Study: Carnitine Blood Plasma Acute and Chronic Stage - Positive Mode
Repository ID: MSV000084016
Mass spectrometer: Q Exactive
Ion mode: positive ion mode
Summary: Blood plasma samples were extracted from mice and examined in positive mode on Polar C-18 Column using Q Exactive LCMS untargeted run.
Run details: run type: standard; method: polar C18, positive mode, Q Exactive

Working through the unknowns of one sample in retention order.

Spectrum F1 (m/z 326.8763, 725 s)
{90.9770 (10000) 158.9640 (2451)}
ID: Reads as salt cluster ion (C2H6O6Cl2Na4K+). Estimated probability 0.97.

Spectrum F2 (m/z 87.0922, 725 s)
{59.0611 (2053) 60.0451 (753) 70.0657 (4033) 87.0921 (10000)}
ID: Likely formula C4H10N2 ([M+H]+, ion C4H11N2+). Estimated probability 0.83.
Assigned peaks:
59.0611 C2H7N2+ (C2H4 lost)
70.0657 C4H8N+ (NH3 lost)
87.0921 C4H11N2+ (precursor)

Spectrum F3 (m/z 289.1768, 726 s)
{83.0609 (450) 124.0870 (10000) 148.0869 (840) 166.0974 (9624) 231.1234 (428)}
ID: Likely formula C14H20N6O ([M+H]+, ion C14H21N6O+). This scan alone may not settle the call. Estimated probability 0.82.
Assigned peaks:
83.0609 C4H7N2+
124.0870 C6H10N3+
148.0869 C8H10N3+
166.0974 C8H12N3O+
231.1234 C12H15N4O+ (C2H6N2 lost)

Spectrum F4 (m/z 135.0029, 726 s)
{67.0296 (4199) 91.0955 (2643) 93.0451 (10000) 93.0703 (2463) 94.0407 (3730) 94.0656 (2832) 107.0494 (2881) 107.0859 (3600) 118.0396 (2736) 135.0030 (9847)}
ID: No annotation.

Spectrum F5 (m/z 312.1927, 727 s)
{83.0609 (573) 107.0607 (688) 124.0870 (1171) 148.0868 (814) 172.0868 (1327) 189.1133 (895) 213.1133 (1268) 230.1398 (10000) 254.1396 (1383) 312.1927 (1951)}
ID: Small ions: 148.0868 C8H10N3+, 124.0870 C6H10N3+, 107.0607 C6H7N2+, 83.0609 C4H7N2+. Ranked ion formulas (unconfirmed): C16H22N7+ (score 0.08, explains 90%).

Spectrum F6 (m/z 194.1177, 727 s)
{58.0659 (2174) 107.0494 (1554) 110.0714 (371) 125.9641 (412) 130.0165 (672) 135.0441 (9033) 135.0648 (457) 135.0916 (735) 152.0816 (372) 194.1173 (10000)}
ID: Likely formula C11H15NO2 ([M+H]+, ion C11H16NO2+). This scan alone may not settle the call. Estimated probability 0.85.
Ranked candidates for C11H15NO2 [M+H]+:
0.06 Butyl 4-aminobenzoate, CCCCOC(=O)c1ccc(N)cc1
0.04 pentyl pyridine-4-carboxylate, CCCCCOC(=O)c1ccncc1
0.90 something else
Assigned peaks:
58.0659 C3H8N+
107.0494 C7H7O+ (C4H9NO lost)
135.0441 C8H7O2+ (C3H9N lost)
194.1173 C11H16NO2+ (precursor)

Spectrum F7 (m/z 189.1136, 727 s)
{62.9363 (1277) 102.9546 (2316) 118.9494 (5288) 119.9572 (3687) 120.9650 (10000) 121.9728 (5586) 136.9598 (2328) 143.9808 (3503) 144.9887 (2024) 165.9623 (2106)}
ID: The ion is C10H13N4+. Possibly formed in the source. Much of the strong signal is not assigned to this ion.

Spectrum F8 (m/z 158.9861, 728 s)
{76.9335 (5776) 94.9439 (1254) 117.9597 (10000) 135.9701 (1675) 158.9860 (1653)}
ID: Reads as inorganic or metal-containing ion. Estimated probability 0.80.
